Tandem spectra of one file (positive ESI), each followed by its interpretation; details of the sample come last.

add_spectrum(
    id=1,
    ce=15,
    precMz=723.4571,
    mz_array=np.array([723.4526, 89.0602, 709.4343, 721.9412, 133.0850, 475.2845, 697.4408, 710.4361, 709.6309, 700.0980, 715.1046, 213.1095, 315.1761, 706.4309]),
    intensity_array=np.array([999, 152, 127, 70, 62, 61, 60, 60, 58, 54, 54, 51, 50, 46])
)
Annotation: Precursor loses NH3 to 706.4309. The spectrum may be mixed. Retention time: 9.6 min.

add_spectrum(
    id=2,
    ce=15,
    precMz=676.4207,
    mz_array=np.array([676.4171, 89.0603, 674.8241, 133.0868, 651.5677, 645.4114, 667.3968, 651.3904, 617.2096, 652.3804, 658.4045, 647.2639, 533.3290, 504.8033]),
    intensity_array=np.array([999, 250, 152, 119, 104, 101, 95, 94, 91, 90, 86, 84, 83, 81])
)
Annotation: Reads as multiply charged ion. This ion alone may not settle the call. The spectrum may be mixed. Retention time: 9.6 min.

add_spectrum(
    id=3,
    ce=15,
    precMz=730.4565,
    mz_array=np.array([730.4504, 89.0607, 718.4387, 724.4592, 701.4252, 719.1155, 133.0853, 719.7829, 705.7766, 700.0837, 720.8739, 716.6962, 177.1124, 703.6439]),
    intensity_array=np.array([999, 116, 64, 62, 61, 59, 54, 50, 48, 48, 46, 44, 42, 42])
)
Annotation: Reads as multiply charged ion. This ion alone may not settle the call. The spectrum may be mixed. Retention time: 9.6 min.

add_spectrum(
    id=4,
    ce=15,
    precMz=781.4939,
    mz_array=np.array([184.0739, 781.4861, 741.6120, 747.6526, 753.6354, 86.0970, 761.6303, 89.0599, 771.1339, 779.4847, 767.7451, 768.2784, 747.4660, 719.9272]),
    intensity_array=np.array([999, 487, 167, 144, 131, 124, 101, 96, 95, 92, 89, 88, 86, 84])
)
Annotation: Reads as multiply charged ion. This ion alone may not settle the call. The spectrum may be mixed. Retention time: 9.9 min.

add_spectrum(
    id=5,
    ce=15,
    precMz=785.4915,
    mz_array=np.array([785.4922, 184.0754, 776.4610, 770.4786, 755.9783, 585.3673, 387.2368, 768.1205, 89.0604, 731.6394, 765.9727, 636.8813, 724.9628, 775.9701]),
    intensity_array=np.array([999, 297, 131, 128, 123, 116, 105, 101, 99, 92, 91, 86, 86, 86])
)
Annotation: Tentative composition C45H71NO8P+. The selected precursor is its M+1 isotope peak. The spectrum may be mixed. Retention time: 10.7 min.

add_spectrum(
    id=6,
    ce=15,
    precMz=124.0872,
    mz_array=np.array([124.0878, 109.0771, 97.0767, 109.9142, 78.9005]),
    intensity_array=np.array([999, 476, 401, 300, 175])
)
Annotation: The ion is C6H10N3+. A better scan would help confirm this. Retention time: 13.2 min.

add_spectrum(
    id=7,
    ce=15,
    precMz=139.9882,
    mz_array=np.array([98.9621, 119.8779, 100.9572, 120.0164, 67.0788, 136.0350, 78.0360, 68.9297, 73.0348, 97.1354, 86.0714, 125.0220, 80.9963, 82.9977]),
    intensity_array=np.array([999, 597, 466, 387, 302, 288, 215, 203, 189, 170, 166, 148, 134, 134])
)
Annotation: Reads as inorganic or metal-containing ion. A better scan would help confirm this. Retention time: 13.5 min.

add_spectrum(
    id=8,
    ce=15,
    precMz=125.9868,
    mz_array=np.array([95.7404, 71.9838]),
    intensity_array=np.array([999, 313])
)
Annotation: Reads as inorganic or metal-containing ion. A better scan would help confirm this. The spectrum may be mixed. Retention time: 13.6 min.

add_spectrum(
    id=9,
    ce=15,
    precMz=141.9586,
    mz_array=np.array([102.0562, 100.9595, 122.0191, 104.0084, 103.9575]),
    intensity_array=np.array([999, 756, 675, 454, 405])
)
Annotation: Reads as inorganic or metal-containing ion. A better scan would help confirm this. The spectrum may be mixed. Retention time: 13.7 min.

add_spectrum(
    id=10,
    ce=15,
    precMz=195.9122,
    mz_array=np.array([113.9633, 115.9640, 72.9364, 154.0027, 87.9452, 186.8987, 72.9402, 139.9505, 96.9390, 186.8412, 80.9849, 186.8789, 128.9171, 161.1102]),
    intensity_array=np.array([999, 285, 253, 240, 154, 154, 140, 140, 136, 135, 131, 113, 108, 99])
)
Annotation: Reads as inorganic or metal-containing ion. A better scan would help confirm this. Retention time: 13.8 min.

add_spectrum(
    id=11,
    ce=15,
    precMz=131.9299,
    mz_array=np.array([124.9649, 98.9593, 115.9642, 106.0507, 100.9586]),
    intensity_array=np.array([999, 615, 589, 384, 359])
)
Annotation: Reads as inorganic or metal-containing ion. A better scan would help confirm this. Retention time: 13.8 min.

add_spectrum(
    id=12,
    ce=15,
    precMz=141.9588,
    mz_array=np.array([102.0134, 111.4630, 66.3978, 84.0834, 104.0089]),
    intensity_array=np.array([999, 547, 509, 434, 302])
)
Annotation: Reads as inorganic or metal-containing ion. A better scan would help confirm this. Retention time: 13.9 min.

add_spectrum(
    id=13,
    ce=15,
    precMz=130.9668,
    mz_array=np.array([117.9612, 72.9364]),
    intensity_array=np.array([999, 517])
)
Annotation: Reads as inorganic or metal-containing ion. A better scan would help confirm this. Retention time: 13.9 min.

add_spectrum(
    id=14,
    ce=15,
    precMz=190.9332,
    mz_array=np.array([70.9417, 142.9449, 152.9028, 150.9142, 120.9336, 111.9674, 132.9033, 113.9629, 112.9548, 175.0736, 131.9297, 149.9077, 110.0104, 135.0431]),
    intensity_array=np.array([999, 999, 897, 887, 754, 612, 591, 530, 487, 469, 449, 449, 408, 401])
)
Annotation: Reads as inorganic or metal-containing ion. A better scan would help confirm this. Retention time: 13.9 min.

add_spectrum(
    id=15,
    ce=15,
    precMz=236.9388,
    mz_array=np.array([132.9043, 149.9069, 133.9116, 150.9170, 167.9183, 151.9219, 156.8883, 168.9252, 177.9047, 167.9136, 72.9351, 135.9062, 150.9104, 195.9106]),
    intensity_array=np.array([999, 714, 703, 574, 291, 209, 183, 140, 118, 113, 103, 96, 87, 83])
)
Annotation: Reads as inorganic or metal-containing ion. Retention time: 14.0 min.

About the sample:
Instrument: Waters SYNAPT G2-S
